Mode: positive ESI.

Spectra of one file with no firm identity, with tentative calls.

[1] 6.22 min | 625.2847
ion at 120.0443, 15 C7H6NO+
ion at 177.1020, 12 C10H13N2O+
ion at 203.0812, 100
ion at 402.1166, 5
ion at 523.1690, 9 C26H22F3N6O3+
ion at 580.2269, 35 C29H29F3N7O3+ loss of C2H7N
Result: Likely CN(C)CCN(C)C(=O)c1ccc(NC(=O)Nc2ccc(-c3nc(N4CCOCC4)c4ccn(CC(F)(F)F)c4n3)cc2)cc1 (C31H35F3N8O3, [M+H]+).
Ranked candidates for C31H35F3N8O3 [M+H]+: CN(C)CCN(C)C(=O)c1ccc(NC(=O)Nc2ccc(-c3nc(N4CCOCC4)c4ccn(CC(F)(F)F)c4n3)cc2)cc1 79%; none of these 21%

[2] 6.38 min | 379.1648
ion at 57.0701, 7 C4H9+
ion at 125.0708, 100 C6H9N2O+ (*Oc1nc(C)cc(C)n1)
ion at 178.0774, 9
ion at 179.0838, 9
ion at 220.0574, 12
ion at 301.1340, 13 C20H17N2O+ loss of C2H6O3
ion at 344.2577, 7
Result: Likely Ambrisentan, COC(c1ccccc1)(c1ccccc1)C(Oc1nc(C)cc(C)n1)C(=O)O (C22H22N2O4, [M+H]+). Likely class: Benzene and substituted derivatives.
Ranked candidates for C22H22N2O4 [M+H]+: Ambrisentan, COC(c1ccccc1)(c1ccccc1)C(Oc1nc(C)cc(C)n1)C(=O)O 81%; COC(c1ccccc1)(c1ccccc1)C(O)(C(=O)O)c1nc(C)cc(C)n1 5%; none of these 14%

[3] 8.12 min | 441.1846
ion at 113.0709, 100 C5H9N2O+ (*CCN1CCNC1=O)
ion at 215.6317, 12
ion at 215.6587, 6
ion at 441.1848, 51 C24H27ClFN4O+ (precursor)
Result: Likely Sertindole, O=C1NCCN1CCN1CCC(c2cn(-c3ccc(F)cc3)c3ccc(Cl)cc23)CC1 (C24H26ClFN4O, [M+H]+).
Ranked candidates for C24H26ClFN4O [M+H]+: Sertindole, O=C1NCCN1CCN1CCC(c2cn(-c3ccc(F)cc3)c3ccc(Cl)cc23)CC1 83%; none of these 17%
